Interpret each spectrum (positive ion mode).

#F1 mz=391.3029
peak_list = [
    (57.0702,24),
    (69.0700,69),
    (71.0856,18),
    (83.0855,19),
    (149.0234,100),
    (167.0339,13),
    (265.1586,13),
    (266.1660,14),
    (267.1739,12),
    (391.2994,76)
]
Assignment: Fragments with one fitting formula: 83.0855 C6H11+, 69.0700 C5H9+, 57.0702 C4H9+. No confident formula. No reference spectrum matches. It comes off at 8.5 min.

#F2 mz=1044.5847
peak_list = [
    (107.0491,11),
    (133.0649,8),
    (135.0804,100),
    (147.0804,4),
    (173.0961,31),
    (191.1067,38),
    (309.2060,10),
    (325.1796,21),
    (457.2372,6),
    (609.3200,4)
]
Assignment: Likely formula C63H78O12 ([M+NH4]+, ion C63H82NO12+). Confidence 0.77. It comes off at 8.5 min.

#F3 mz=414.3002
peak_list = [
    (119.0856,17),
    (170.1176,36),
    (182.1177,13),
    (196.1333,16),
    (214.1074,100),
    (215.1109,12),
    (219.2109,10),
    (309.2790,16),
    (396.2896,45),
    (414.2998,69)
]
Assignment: Losses from the precursor: H2O to 396.2896. Likely formula C26H39NO3 ([M+H]+, ion C26H40NO3+). Confidence 0.99. It comes off at 8.6 min.
Candidates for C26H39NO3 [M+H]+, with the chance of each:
CC=C(C)C1C=CC2CC(C)CC(C)C2C1C(O)=C1C(=O)C(C(C)CC)N(C)C1=O: 0.28
Trichobotrysin E, CC=C(C)C1C(C)=CC2CCCC(C)C2C1C(O)=C1C(=O)C(C(C)CC)N(C)C1=O: 0.17
not listed: 0.55

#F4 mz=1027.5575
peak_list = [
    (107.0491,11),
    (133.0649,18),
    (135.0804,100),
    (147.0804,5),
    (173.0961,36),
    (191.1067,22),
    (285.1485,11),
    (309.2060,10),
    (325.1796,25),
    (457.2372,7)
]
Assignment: Tentative composition C63H79O12+. Confidence 0.52. It comes off at 8.6 min.

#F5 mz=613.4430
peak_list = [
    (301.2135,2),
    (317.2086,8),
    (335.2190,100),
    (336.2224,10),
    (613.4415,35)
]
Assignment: Tentative composition C33H61N2O8+. A better scan would help confirm this. It comes off at 8.6 min.

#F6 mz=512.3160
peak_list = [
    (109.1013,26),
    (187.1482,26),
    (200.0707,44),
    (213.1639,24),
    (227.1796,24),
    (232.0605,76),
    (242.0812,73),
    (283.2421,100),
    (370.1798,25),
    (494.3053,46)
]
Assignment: Losses from the precursor: H2O to 494.3053. Tentative composition C34H42NO3+. Confidence 0.57. It comes off at 8.6 min.

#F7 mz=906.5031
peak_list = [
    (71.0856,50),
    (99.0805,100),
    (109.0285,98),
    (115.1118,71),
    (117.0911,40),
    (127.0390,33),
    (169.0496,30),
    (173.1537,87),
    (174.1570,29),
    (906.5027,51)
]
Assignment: Tentative composition C44H76NO18+. A better scan would help confirm this. Confidence 0.75. It comes off at 8.6 min.

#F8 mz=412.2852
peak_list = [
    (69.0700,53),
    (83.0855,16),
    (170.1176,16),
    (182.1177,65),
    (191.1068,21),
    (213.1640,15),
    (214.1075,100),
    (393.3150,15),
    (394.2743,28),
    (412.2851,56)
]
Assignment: Losses from the precursor: H2O to 394.2743. Likely formula C26H37NO3 ([M+H]+, ion C26H38NO3+). Confidence 0.80. It comes off at 8.6 min.

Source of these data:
Organism: Alternaria
Mass spectrometer: Q Exactive
Study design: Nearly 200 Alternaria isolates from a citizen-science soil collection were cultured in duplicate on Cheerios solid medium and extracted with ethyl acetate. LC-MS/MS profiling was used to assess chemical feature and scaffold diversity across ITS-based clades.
Extract: ethyl acetate
Material: fungal culture extract
Time: 3 weeks
Method: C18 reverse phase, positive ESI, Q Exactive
Study: Chemical and Genetic Fungal Diversity
